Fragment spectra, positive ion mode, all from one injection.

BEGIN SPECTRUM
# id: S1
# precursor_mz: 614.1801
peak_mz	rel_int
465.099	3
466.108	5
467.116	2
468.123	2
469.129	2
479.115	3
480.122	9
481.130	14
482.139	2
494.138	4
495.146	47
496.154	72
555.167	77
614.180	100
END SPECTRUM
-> Tentatively 5'-Methylthioinosine, CSCC1OC(n2cnc3c(=O)[nH]cnc32)C(O)C1O or a related isomer (C11H14N4O4S, [2M+NH4]+). This ion alone may not settle the call. Elutes at 1.9 min. Energy setting: 50.
Peak formulas, by exact mass: m/z 466.108 C16H20N9O4S2+ loss of C6H12O4 | m/z 614.180 precursor

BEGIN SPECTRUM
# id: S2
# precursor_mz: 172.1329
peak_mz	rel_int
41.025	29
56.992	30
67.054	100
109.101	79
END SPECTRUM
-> Ion C9H18NO2+, likely [M+H]+ of C9H17NO2; structure open. Elutes at 1.9 min. Energy setting: 50.
Candidates for C9H17NO2 [M+H]+, with the chance of each: 1-Amino-4-ethylcyclohexanecarboxylic acid, CCC1CCC(N)(C(=O)O)CC1: 0.29 | not listed: 0.71
Peak formulas, by exact mass: m/z 67.054 C5H7+ loss of C4H11NO2 | m/z 109.101 C8H13+ loss of CH5NO2

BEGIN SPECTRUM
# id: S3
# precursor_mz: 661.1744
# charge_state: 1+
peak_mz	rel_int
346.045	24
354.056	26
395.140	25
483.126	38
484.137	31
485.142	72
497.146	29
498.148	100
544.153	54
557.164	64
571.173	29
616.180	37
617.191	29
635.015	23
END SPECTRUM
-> Tentative composition C29H34NaO16+. A better scan would help confirm this. The spectrum may be mixed. Elutes at 1.9 min. Energy setting: 50.
Peak formulas, by exact mass: m/z 346.045 C18H11NaO6+• | m/z 354.056 C13H15NaO10+• | m/z 483.126 C23H24NaO10+ loss of C6H10O6 | m/z 484.137 C25H24O10+• | m/z 485.142 C23H26NaO10+ loss of C6H8O6 | m/z 498.148 C24H27NaO10+•

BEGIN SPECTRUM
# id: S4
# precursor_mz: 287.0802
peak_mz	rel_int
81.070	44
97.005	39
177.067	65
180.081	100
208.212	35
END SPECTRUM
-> Ion C9H21O6P2+, likely [M+H]+ of C9H20O6P2; structure open. Elutes at 1.9 min. Energy setting: 50.
Candidates for C9H20O6P2 [M+H]+, with the chance of each: CCC1(COP(C)(=O)OC)COP(C)(=O)OC1: 0.40 | not listed: 0.60
Peak formulas, by exact mass: m/z 81.070 C6H9+ | m/z 97.005 CH6O3P+ loss of C8H15O3P | m/z 177.067 C7H14O3P+ loss of C2H7O3P

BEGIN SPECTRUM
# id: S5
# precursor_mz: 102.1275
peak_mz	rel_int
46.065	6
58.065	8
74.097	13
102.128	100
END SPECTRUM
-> Tentatively Triethylamine, CCN(CC)CC or a related isomer (C6H15N, [M+H]+). Elutes at 1.9 min. Energy setting: 50.
Candidates for C6H15N [M+H]+, with the chance of each: Triethylamine, CCN(CC)CC: 0.48 | not listed: 0.52
Peak formulas, by exact mass: m/z 46.065 C2H8N+ loss of C4H8 | m/z 58.065 C3H8N+ loss of C3H8 | m/z 74.097 C4H12N+ loss of C2H4 | m/z 102.128 precursor

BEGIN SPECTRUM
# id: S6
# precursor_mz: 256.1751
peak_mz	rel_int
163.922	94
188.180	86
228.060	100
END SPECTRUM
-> The ion is C10H26NO6+. This ion alone may not settle the call. Much of the strong signal is not assigned to this ion. Elutes at 1.9 min. Energy setting: 50.

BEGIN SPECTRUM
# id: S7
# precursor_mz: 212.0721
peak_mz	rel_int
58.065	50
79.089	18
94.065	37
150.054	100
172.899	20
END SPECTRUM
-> Small ions: 150.054 C8H8NO2+, 94.065 C6H8N+, 58.065 C3H8N+. Elutes at 1.9 min. Energy setting: 50.

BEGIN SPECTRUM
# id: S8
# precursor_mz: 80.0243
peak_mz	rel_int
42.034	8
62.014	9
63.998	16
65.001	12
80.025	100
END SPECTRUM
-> The ion is C2H7OS+. What was isolated is the M+1 isotope of that ion. Elutes at 1.9 min. Energy setting: 50.

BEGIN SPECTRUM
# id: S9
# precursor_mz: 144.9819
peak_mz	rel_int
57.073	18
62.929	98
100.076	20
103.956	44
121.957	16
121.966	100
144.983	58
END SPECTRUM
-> Reads as inorganic or metal-containing ion. A better scan would help confirm this. Elutes at 1.9 min. Energy setting: 50.

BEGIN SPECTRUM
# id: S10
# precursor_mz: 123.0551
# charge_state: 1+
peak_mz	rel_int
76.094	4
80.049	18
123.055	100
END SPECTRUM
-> Ion C6H7N2O+, likely [M+H]+ of C6H6N2O; structure open. A better scan would help confirm this. Elutes at 1.9 min. Energy setting: 50.
Candidates for C6H6N2O [M+H]+, with the chance of each: Nicotinamide, NC(=O)c1cccnc1: 0.44 | Isonicotinamide, NC(=O)c1ccncc1: 0.13 | not listed: 0.43
Peak formulas, by exact mass: m/z 80.049 C5H6N+ loss of HNCO | m/z 123.055 precursor

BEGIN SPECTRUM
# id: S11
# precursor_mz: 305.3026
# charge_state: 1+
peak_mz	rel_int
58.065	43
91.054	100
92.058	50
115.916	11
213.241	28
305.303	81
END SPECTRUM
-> [M]+ of C21H38N: Benzododecinium, CCCCCCCCCCCC[N+](C)(C)Cc1ccccc1, or an isomer much like it. What was isolated is the M+1 isotope of that ion. Elutes at 1.9 min. Energy setting: 50.

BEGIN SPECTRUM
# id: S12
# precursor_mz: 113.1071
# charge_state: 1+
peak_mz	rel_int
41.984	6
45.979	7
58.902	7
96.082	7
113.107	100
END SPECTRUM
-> Ion C6H13N2+, likely [M+H]+ of C6H12N2; structure open. Elutes at 2.0 min. Energy setting: 50.

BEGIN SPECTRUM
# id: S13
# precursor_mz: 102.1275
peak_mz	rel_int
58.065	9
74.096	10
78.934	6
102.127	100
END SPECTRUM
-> Ion C6H16N+, likely [M+H]+ of C6H15N; structure open. Elutes at 2.0 min. Energy setting: 50.
Candidates for C6H15N [M+H]+, with the chance of each: Triethylamine, CCN(CC)CC: 0.41 | hexylamine, CCCCCCN: 0.25 | 1,3-Dimethylbutylamine, CC(C)CC(C)N: 0.05 | not listed: 0.29
Peak formulas, by exact mass: m/z 58.065 C3H8N+ loss of C3H8 | m/z 74.096 C4H12N+ loss of C2H4 | m/z 102.127 precursor

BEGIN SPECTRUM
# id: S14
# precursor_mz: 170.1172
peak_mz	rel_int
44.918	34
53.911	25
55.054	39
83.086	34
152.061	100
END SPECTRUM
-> The ion is C9H16NO2+. Much of the strong signal is not assigned to this ion. The spectrum may be mixed. Elutes at 1.9 min. Energy setting: 50.

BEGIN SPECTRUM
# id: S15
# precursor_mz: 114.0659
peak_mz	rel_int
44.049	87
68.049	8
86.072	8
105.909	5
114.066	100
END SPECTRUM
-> [M+H]+ of C4H7N3O, probably Creatinine, CN1CC(=O)NC1=N. Elutes at 1.9 min. Energy setting: 50.
Candidates for C4H7N3O [M+H]+, with the chance of each: Creatinine, CN1CC(=O)NC1=N: 0.85 | not listed: 0.15
Peak formulas, by exact mass: m/z 44.049 C2H6N+ loss of C2H2N2O | m/z 86.072 C3H8N3+ loss of CO | m/z 114.066 precursor

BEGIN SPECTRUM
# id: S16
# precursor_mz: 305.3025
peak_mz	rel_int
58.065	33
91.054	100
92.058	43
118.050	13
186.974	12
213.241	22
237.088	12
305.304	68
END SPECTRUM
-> [M]+ of C21H38N: Benzododecinium, CCCCCCCCCCCC[N+](C)(C)Cc1ccccc1, or an isomer much like it. Class: Benzene and substituted derivatives. What was isolated is the M+1 isotope of that ion. Elutes at 1.9 min. Energy setting: 50.

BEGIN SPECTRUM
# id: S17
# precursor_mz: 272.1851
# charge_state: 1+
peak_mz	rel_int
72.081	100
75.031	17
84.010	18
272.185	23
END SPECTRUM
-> Tentative composition C14H26NO4+. Elutes at 1.9 min. Energy setting: 50.
Peak formulas, by exact mass: m/z 72.081 C4H10N+ | m/z 272.185 precursor

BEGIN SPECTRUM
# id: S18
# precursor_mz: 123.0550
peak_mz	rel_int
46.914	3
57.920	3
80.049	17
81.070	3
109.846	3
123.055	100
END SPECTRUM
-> Ion C6H7N2O+, likely [M+H]+ of C6H6N2O; structure open. Elutes at 1.9 min. Energy setting: 50.
Candidates for C6H6N2O [M+H]+, with the chance of each: Isonicotinamide, NC(=O)c1ccncc1: 0.37 | Nicotinamide, NC(=O)c1cccnc1: 0.17 | 4H-pyrrolo[1,2-e][1,2,5]oxadiazine, C1=NOc2cccn2C1: 0.04 | not listed: 0.42
Peak formulas, by exact mass: m/z 80.049 C5H6N+ loss of HNCO | m/z 123.055 precursor

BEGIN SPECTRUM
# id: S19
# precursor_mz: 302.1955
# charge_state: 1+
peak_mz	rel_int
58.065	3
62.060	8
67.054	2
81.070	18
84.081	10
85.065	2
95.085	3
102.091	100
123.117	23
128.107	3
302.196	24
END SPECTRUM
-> [M+H]+ of C15H27NO5; best candidate, uncertain: CC1(C)CC(OC(=O)CCC(=O)O)CC(C)(C)N1CCO. Elutes at 1.9 min. Energy setting: 50.
Candidates for C15H27NO5 [M+H]+, with the chance of each: CC1(C)CC(OC(=O)CCC(=O)O)CC(C)(C)N1CCO: 0.64 | CC1(C)CC(O)CC(C)(C)N1CCOC(=O)CCC(=O)O: 0.05 | CCON1C(C)(C)CC(OC(=O)CCC(=O)O)CC1(C)C: 0.04 | CC(O)N1C(C)(C)CC(OC(=O)CCC(=O)O)CC1(C)C: 0.03 | not listed: 0.24
Peak formulas, by exact mass: m/z 62.060 C2H8NO+ | m/z 81.070 C6H9+ | m/z 84.081 C5H10N+ | m/z 102.091 C5H12NO+ | m/z 123.117 C9H15+ loss of C6H13NO5 | m/z 302.196 precursor

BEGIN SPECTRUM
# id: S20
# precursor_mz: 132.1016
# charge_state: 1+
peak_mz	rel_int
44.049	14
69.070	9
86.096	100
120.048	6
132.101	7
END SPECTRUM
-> [M+H]+ of C6H13NO2; probably Leucine, CC(C)CC(N)C(=O)O or a near isomer. Elutes at 1.9 min. Energy setting: 50.
Candidates for C6H13NO2 [M+H]+, with the chance of each: Leucine, CC(C)CC(N)C(=O)O: 0.82 | not listed: 0.18
Peak formulas, by exact mass: m/z 44.049 C2H6N+ loss of C4H8O2 | m/z 69.070 C5H9+ loss of CH5NO2 | m/z 86.096 C5H12N+ loss of CH2O2 | m/z 132.101 precursor

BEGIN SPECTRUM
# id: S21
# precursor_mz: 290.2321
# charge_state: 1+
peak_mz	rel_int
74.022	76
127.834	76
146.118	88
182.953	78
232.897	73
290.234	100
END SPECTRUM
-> Tentative composition C15H32NO4+. Much of the strong signal is not assigned to this ion. Elutes at 2.0 min. Energy setting: 50.

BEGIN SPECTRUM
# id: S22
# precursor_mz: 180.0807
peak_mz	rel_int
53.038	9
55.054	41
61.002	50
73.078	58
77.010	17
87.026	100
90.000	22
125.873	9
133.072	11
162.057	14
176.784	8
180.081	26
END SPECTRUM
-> Tentative composition C13H10N+. May be an in-source fragment. Much of the strong signal is not assigned to this ion. Elutes at 1.9 min. Energy setting: 50.

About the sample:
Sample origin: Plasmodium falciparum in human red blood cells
MS platform: Thermo Orbitrap Exploris 240
Sample: strain: PfD7-GFP; treatment: vehicle (DMSO); time: 8 h; material: red blood cells; health: infected; chromatography: HILIC; Atlantis Premier BEH Z-HILIC (100 x 2.1mm, 1.7um)
Title: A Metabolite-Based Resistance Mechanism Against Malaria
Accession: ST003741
